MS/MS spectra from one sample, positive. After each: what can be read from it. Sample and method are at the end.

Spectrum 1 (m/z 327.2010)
- large, above 33% of base peak: 89.0597 [C4H9O2+]
- medium, 8-33%: 133.0858 [C6H13O3+]
- small, below 8%: 177.1121
Call: Ion formula probably C14H31O8+. This spectrum alone may not be enough to confirm it. (p = 0.58). Eluted at 143 s.
Chance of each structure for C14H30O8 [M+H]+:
  heptaethylene glycol, OCCOCCOCCOCCOCCOCCOCCO: 0.52
  none of these: 0.48

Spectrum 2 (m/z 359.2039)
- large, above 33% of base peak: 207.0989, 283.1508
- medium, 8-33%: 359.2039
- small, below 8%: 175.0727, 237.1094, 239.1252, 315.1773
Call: Formula candidates: C16H32NaO7+ (58% of fragment height). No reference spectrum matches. Eluted at 173 s.

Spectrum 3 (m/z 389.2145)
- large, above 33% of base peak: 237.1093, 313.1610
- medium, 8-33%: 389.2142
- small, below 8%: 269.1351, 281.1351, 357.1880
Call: Formula: undetermined. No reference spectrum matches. Eluted at 134 s.

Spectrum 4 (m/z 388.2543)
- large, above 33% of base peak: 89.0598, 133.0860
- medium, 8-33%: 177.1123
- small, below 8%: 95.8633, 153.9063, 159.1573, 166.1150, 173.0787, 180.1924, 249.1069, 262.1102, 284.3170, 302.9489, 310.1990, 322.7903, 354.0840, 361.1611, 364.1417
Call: Fragments with one fitting formula: 133.0860 C6H13O3+, 89.0598 C4H9O2+. Formula: undetermined. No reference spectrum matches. Eluted at 160 s.

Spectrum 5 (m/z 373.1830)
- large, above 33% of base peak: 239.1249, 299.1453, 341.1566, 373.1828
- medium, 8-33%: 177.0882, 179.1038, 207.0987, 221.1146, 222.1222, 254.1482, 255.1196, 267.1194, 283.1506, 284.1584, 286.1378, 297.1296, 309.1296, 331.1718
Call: Precursor loses CH4O to 341.1566, C2H2O to 331.1718. Formula candidates: C16H30NaO8+ (100% of fragment height). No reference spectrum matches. Eluted at 151 s.

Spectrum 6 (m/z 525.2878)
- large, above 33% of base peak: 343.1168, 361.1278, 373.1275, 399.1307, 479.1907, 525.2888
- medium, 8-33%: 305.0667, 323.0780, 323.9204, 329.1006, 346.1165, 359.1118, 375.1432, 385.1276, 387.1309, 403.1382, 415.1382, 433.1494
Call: The ion is C22H46NaO12+. Another ion of the same compound would help confirm this. Some main peaks are unassigned, so the spectrum may be mixed. Eluted at 201 s.

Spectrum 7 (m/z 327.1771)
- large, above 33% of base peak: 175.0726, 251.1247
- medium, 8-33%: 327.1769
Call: Formula candidates: C15H28NaO6+ (84% of fragment height). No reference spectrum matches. Eluted at 153 s.

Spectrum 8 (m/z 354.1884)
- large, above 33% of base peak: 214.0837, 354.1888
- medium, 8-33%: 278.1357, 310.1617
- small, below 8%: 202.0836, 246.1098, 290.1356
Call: Formula candidates: C16H29NNaO6+ (96% of fragment height). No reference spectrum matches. Eluted at 205 s.

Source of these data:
Species: Methylobacter tundripaludum
Mass spectrometer: Q-Exactive
Preparation in this study: Q-Exactive LC-MS/MS with collision energy 15 or stepped; HPLC fractions of extract re-analysed.
Treatment: 15N-labelled nitrogen source
Genotype: wild type
Study: Methylobacter Natural Product Discovery
